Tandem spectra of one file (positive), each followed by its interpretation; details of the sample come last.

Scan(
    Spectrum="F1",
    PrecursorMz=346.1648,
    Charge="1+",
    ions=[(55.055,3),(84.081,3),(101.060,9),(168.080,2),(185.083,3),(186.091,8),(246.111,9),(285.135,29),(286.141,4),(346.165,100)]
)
Ion formula probably C19H24NO5+. A better scan would help confirm this. Elutes at 0.8 min.
Peak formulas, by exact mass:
- 346.165 precursor
- 285.135 C17H19NO3+•
- 246.111 C14H16NO3+
- 186.091 C12H12NO+
- 168.080 C12H10N+
- 101.060 C5H9O2+
- 84.081 C5H10N+
- 55.055 C4H7+
Structure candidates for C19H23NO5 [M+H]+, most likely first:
- COc1cccc(OC)c1OCCNCC1COc2ccccc2O1 30%
- not listed 70%

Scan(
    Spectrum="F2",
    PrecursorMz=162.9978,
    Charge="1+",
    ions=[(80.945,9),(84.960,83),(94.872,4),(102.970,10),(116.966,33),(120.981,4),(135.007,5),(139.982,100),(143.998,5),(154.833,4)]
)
Reads as inorganic or metal-containing ion. A better scan would help confirm this. Elutes at 0.8 min.

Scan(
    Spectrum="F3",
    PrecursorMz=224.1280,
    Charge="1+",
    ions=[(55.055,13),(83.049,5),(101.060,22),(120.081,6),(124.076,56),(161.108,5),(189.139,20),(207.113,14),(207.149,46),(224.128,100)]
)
Ion formula C12H18NO3+; adduct and structure open. A better scan would help confirm this. Elutes at 0.8 min.
Peak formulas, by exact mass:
- 224.128 precursor
- 124.076 C7H10NO+
- 120.081 C8H10N+
- 101.060 C5H9O2+
- 83.049 C5H7O+
- 55.055 C4H7+

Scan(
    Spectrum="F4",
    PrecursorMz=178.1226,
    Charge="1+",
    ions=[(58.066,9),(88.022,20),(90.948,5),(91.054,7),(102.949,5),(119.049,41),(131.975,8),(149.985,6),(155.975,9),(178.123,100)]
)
Ion formula C11H16NO+; adduct and structure open. Elutes at 0.9 min.

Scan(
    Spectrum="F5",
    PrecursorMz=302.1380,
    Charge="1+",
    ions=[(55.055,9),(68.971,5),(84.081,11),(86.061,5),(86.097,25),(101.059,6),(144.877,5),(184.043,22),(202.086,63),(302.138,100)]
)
Ion formula probably C17H20NO4+. A better scan would help confirm this. Elutes at 0.9 min.
Peak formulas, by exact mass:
- 302.138 precursor
- 202.086 C12H12NO2+
- 101.059 C5H9O2+
- 86.097 C5H12N+
- 86.061 C4H8NO+
- 84.081 C5H10N+
- 55.055 C4H7+

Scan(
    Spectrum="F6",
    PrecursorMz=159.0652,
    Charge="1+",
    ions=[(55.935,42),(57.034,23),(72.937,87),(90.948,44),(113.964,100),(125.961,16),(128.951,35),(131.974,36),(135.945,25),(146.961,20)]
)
Ion formula probably C7H11O4+. The call may need more than this one scan. Much of the strong signal is not assigned to this ion. Elutes at 0.9 min.

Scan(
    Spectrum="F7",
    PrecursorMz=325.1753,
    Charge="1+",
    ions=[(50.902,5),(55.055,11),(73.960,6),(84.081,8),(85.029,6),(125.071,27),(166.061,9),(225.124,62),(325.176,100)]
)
C16H25N2O5+; most likely C16H24N2O5 as [M+H]+. No structure assigned. A better scan would help confirm this. Elutes at 1.0 min.
Peak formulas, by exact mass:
- 325.176 precursor
- 225.124 C11H17N2O3+
- 125.071 C6H9N2O+
- 85.029 C4H5O2+
- 84.081 C5H10N+
- 55.055 C4H7+

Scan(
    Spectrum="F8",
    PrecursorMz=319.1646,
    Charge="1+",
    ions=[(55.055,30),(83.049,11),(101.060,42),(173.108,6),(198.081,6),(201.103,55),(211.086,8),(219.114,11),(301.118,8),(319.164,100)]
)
Precursor loses C6H10O4 to 173.108. Small ions: 83.049 C5H7O+, 55.055 C4H7+. Elutes at 1.0 min.

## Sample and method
Source: Rattus norvegicus
MS platform: Q Exactive
Preparation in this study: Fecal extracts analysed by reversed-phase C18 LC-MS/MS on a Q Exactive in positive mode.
Study design: Fecal metabolomics of rats on a control or prebiotic diet, housed under normal light-dark cycles (NLD) or chronic disruption of rhythms (CDR), with sleep disruption (SD) or home cage (HC) conditions. The study asks how diet and circadian disruption change the gut metabolome.
Material: feces
Treatment: prebiotic diet
Data set: ONR Primary - Rat - fecal
Accession: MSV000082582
